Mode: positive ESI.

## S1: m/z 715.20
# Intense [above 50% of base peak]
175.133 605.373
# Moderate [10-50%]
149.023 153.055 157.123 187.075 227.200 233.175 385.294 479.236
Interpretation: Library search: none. No confident formula. Retention 3612 s.

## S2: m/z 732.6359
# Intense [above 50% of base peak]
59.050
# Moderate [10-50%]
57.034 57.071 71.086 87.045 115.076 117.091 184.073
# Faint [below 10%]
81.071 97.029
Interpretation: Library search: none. No confident formula. Fragments with one fitting formula: 117.091 C6H13O2+, 115.076 C6H11O2+, 97.029 C5H5O2+, 87.045 C4H7O2+, 81.071 C6H9+, 71.086 C5H11+, 59.050 C3H7O+. Retention 3612 s.

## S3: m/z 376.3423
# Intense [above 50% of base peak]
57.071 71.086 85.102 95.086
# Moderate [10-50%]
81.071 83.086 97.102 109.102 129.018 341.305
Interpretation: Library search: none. No confident formula. Fragments with one fitting formula: 109.102 C8H13+, 97.102 C7H13+, 95.086 C7H11+, 85.102 C6H13+, 83.086 C6H11+, 81.071 C6H9+, 71.086 C5H11+. Retention 3612 s.

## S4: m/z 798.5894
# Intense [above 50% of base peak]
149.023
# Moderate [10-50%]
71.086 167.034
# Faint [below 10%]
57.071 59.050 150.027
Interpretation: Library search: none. No confident formula. Fragments with one fitting formula: 71.086 C5H11+, 59.050 C3H7O+. Retention 3613 s.

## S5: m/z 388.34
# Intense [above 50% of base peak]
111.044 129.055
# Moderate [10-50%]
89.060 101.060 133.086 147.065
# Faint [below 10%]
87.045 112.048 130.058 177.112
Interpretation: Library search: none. No confident formula. Fragments with one fitting formula: 111.044 C6H7O2+, 101.060 C5H9O2+, 89.060 C4H9O2+. Retention 3615 s.

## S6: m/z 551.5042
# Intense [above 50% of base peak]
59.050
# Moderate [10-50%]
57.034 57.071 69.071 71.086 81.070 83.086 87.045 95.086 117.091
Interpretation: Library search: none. No confident formula. Fragments with one fitting formula: 117.091 C6H13O2+, 95.086 C7H11+, 87.045 C4H7O2+, 83.086 C6H11+, 81.070 C6H9+, 71.086 C5H11+, 69.071 C5H9+, 59.050 C3H7O+, 57.034 C3H5O+. Retention 3615 s.

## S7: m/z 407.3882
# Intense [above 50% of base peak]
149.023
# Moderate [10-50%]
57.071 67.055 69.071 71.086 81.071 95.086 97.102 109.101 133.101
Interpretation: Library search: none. No confident formula. Fragments with one fitting formula: 109.101 C8H13+, 97.102 C7H13+, 95.086 C7H11+, 81.071 C6H9+, 71.086 C5H11+, 69.071 C5H9+, 67.055 C5H7+, 57.071 C4H9+. Retention 3618 s.

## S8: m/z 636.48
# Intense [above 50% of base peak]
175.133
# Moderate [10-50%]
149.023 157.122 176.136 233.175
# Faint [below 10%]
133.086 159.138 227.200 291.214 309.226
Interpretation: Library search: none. No confident formula. Retention 3623 s.

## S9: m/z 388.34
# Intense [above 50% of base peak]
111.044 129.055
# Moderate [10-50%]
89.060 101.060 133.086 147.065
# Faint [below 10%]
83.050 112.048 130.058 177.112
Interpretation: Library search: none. No confident formula. Fragments with one fitting formula: 111.044 C6H7O2+, 101.060 C5H9O2+, 89.060 C4H9O2+. Retention 3626 s.

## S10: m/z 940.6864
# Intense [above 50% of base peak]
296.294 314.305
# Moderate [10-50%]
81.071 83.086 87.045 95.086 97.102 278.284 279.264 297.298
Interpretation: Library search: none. No confident formula. Fragments with one fitting formula: 97.102 C7H13+, 95.086 C7H11+, 87.045 C4H7O2+, 83.086 C6H11+, 81.071 C6H9+. Retention 3627 s.

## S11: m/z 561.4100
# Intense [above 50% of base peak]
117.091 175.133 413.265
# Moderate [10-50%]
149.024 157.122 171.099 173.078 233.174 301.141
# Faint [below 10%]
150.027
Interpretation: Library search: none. No confident formula. Fragments with one fitting formula: 117.091 C6H13O2+. Retention 3628 s.

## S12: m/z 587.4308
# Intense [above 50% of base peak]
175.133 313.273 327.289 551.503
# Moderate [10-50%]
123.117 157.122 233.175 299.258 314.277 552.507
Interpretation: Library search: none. No confident formula. Fragments with one fitting formula: 123.117 C9H15+. Retention 3629 s.

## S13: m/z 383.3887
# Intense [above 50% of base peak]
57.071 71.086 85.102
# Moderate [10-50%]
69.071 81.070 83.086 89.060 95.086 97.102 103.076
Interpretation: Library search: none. No confident formula. Fragments with one fitting formula: 103.076 C5H11O2+, 97.102 C7H13+, 95.086 C7H11+, 89.060 C4H9O2+, 85.102 C6H13+, 83.086 C6H11+, 81.070 C6H9+, 71.086 C5H11+, 69.071 C5H9+. Retention 3630 s.

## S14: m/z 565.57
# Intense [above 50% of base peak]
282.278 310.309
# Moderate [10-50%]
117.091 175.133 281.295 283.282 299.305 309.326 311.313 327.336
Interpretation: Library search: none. No confident formula. Fragments with one fitting formula: 117.091 C6H13O2+. Retention 3632 s.

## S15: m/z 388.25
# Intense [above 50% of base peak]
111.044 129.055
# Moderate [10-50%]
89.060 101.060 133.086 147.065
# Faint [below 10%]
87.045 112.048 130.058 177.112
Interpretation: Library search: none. No confident formula. Fragments with one fitting formula: 111.044 C6H7O2+, 101.060 C5H9O2+, 89.060 C4H9O2+. Retention 3633 s.

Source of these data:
Species: Theonella swinhoei
Acquired on: Q Exactive
Strain: yellow chemotype
Material: whole sponge
Dataset: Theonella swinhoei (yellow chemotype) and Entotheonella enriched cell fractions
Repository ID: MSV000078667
